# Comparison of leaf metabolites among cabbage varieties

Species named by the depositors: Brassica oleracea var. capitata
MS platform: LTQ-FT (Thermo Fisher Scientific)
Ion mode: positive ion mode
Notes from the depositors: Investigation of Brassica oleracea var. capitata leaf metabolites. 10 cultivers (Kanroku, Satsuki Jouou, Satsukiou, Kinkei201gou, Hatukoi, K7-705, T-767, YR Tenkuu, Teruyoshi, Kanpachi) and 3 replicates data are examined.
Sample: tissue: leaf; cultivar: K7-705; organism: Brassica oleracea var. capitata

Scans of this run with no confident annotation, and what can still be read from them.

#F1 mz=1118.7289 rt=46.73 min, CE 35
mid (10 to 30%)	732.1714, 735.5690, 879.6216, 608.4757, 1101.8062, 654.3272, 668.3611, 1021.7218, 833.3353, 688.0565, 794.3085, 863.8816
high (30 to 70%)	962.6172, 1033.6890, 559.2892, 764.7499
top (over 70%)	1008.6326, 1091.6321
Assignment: The ion is C60H96N9O11+. This ion alone may not settle the call.

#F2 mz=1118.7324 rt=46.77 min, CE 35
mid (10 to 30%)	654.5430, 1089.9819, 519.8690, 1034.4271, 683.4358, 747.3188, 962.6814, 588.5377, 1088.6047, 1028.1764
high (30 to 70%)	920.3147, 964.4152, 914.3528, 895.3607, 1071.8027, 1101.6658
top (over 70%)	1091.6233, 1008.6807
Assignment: Ion formula probably C60H96N9O11+. This ion alone may not settle the call. Much of the strong signal is not assigned to this ion.

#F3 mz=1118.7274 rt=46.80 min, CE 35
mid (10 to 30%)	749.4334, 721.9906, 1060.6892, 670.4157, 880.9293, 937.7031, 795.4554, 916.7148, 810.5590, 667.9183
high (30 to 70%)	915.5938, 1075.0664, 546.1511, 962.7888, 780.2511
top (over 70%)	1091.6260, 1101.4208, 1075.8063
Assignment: Ion formula probably C60H96N9O11+. This ion alone may not settle the call. Much of the strong signal is not assigned to this ion.

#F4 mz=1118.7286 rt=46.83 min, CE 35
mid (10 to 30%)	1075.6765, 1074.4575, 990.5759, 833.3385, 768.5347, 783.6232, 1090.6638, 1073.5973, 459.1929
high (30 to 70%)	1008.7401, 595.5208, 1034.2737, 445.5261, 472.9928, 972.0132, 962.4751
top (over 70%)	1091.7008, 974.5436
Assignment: Tentatively Aureobasidin A, CCC(C)C1NC(=O)C2CCCN2C(=O)C(Cc2ccccc2)N(C)C(=O)C(Cc2ccccc2)NC(=O)C(C(C)C)N(C)C(=O)C(C(C)CC)OC(=O)C(C(C)(C)O)N(C)C(=O)C(CC(C)C)NC(=O)C(C(C)C)N(C)C1=O or a related isomer (C60H92N8O11, [M+NH4]+). This ion alone may not settle the call.
Peak assignments: 1075.6765 C58H91N8O11+ loss of C2H5N

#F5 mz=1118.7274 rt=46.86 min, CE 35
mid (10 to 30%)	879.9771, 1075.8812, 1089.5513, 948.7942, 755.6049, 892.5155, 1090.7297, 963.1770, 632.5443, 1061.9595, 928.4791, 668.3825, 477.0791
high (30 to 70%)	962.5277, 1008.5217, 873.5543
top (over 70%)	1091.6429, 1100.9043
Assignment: Ion formula probably C60H96N9O11+. This ion alone may not settle the call. Much of the strong signal is not assigned to this ion.

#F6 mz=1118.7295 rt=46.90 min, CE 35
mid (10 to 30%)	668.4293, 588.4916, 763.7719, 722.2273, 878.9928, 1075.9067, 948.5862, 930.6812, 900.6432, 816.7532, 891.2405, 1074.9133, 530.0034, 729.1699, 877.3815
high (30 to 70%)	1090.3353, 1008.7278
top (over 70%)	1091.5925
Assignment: The ion is C60H96N9O11+. This ion alone may not settle the call. Much of the strong signal is not assigned to this ion.

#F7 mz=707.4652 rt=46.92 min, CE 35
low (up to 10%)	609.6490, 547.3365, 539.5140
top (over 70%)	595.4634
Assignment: Ion formula probably C40H68O8P+.
Structure candidates for C40H67O8P [M+H]+, most likely first: CCC=CCC=CCC=CCC=CCC=CCCCCCC(=O)OC(COC(=O)CCCCCCCC=CCCCC)COP(=O)(O)OC (13%); CCC=CCC=CCC=CCC=CCCCCCCC(=O)OC(COC(=O)CCCCCCCC=CCC=CCCC)COP(=O)(O)OC (9%); CCC=CCC=CCC=CCCCCCCCCCC(=O)OC(COC(=O)CCCCCC=CCC=CCC=CCC)COP(=O)(O)OC (8%); CCC=CCC=CCC=CCC=CCCCCC(=O)OC(COC(=O)CCCCCCCC=CCC=CCCCCC)COP(=O)(O)OC (8%); CCC=CCC=CCC=CCCCCCCCC(=O)OCC(COP(=O)(O)OC)OC(=O)CCCCCCCC=CCC=CCC=CCC (8%); other (54%)

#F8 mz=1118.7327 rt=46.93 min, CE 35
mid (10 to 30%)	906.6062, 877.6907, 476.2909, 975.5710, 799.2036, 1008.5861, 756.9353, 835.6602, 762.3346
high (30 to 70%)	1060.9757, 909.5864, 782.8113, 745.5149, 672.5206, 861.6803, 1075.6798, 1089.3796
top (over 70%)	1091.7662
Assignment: Ion formula probably C60H96N9O11+. This ion alone may not settle the call.
Peak assignments: 762.3346 C39H48N5O11+; 1075.6798 C58H91N8O11+ loss of C2H5N

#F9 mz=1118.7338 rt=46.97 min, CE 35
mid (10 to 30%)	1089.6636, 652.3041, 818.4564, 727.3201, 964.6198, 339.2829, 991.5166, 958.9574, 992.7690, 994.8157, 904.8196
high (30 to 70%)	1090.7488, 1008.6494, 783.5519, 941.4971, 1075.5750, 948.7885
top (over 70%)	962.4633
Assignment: Ion formula probably C60H96N9O11+. This ion alone may not settle the call. Much of the strong signal is not assigned to this ion.

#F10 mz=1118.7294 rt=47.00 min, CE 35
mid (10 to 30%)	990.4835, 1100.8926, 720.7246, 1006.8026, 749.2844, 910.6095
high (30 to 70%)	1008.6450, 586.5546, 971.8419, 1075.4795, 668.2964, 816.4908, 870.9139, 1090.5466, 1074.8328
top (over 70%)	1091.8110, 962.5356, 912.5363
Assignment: Ion formula probably C60H96N9O11+. This ion alone may not settle the call. Much of the strong signal is not assigned to this ion.

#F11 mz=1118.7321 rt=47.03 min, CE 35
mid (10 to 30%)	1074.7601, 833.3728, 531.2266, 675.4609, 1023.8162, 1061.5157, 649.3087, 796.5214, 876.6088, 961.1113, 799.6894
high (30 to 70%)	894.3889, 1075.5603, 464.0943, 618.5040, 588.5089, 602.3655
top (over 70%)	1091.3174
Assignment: The ion is C60H96N9O11+. This ion alone may not settle the call. Much of the strong signal is not assigned to this ion.

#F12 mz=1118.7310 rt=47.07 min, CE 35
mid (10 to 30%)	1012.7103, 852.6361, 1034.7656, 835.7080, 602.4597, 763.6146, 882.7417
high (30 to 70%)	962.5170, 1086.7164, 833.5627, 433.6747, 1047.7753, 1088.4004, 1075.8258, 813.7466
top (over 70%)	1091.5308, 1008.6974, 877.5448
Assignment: Ion formula probably C60H96N9O11+. This ion alone may not settle the call.

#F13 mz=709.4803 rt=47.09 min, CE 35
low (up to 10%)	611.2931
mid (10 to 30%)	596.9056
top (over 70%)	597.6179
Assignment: Ion formula probably C40H70O8P+. This scan alone may not settle the call. Much of the strong signal is not assigned to this ion.

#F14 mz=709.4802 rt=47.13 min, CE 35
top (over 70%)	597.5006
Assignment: Ion formula probably C40H70O8P+. This scan alone may not settle the call.

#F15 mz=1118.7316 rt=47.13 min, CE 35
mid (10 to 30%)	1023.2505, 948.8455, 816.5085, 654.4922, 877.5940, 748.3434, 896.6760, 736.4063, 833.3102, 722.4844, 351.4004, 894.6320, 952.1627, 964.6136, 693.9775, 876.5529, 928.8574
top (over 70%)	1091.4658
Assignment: Ion formula probably C60H96N9O11+. This ion alone may not settle the call. Much of the strong signal is not assigned to this ion.

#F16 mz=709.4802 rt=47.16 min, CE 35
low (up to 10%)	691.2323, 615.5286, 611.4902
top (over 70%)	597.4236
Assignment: Ion formula probably C40H70O8P+. This scan alone may not settle the call.
Structure candidates for C40H69O8P [M+H]+, most likely first: CCC=CCC=CCC=CCC=CCCCCCCCCC(=O)OC(COC(=O)CCCCCCCC=CCCCC)COP(=O)(O)OC (11%); CCC=CCC=CCC=CCCCCCCCCCC(=O)OC(COC(=O)CCCCCCCC=CCC=CCCC)COP(=O)(O)OC (6%); CCC=CCC=CCC=CCCCCCC(=O)OC(COC(=O)CCCCCCCCCC=CCC=CCCCCC)COP(=O)(O)OC (5%); CCC=CCC=CCC=CCCCCCCCC(=O)OC(COC(=O)CCCCCCCC=CCC=CCCCCC)COP(=O)(O)OC (5%); CCC=CCC=CCC=CCC=CCCCCCCC(=O)OC(COC(=O)CCCCCCCC=CCCCCCC)COP(=O)(O)OC (4%); other (69%)
Peak assignments: 597.4236 C34H62O6P+

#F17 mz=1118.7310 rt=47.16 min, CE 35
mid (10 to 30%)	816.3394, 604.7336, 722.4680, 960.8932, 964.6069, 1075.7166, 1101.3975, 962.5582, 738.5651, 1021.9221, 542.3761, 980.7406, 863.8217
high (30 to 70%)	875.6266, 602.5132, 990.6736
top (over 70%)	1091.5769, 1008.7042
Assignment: Ion formula probably C60H96N9O11+. This ion alone may not settle the call. Much of the strong signal is not assigned to this ion.

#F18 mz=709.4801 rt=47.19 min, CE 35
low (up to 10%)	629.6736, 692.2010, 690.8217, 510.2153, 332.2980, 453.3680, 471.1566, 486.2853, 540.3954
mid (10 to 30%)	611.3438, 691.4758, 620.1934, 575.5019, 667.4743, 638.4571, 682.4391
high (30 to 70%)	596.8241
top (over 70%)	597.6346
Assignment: Ion formula probably C40H70O8P+. This scan alone may not settle the call. Much of the strong signal is not assigned to this ion.

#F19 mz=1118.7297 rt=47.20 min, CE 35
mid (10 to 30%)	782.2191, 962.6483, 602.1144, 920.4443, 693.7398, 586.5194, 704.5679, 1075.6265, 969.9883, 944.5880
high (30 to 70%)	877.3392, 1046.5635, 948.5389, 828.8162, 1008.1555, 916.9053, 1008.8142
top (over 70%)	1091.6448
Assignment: Ion formula probably C60H96N9O11+. This ion alone may not settle the call. Much of the strong signal is not assigned to this ion.

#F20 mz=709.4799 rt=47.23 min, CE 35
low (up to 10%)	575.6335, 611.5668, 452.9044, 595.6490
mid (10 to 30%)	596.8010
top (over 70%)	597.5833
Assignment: Ion formula probably C40H70O8P+. This scan alone may not settle the call. Much of the strong signal is not assigned to this ion.

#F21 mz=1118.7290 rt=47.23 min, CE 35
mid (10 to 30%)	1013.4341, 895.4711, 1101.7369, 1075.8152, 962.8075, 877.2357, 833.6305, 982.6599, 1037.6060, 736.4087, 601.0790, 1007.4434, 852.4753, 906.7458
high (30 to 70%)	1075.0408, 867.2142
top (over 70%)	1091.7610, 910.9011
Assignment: Ion formula probably C60H96N9O11+. This ion alone may not settle the call. Much of the strong signal is not assigned to this ion.

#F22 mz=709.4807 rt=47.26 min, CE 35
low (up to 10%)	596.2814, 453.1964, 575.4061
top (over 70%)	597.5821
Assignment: Ion formula probably C40H70O8P+. This scan alone may not settle the call. Much of the strong signal is not assigned to this ion.

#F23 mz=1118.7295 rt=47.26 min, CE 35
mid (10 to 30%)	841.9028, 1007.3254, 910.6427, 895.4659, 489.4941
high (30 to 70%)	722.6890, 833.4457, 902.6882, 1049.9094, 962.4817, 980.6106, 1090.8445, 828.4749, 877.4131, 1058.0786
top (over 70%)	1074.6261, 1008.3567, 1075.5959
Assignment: Ion formula probably C60H96N9O11+. This ion alone may not settle the call. Much of the strong signal is not assigned to this ion.

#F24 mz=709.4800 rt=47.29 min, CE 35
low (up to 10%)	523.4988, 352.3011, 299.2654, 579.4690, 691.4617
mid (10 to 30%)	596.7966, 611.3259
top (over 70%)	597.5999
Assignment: Ion formula probably C40H70O8P+. This scan alone may not settle the call. Much of the strong signal is not assigned to this ion.

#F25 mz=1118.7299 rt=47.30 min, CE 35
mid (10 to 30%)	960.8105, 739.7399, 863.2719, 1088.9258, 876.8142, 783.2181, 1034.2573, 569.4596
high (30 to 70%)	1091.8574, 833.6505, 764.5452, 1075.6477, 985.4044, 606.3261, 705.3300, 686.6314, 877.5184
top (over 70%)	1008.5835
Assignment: Ion formula probably C60H96N9O11+. This ion alone may not settle the call. Much of the strong signal is not assigned to this ion.
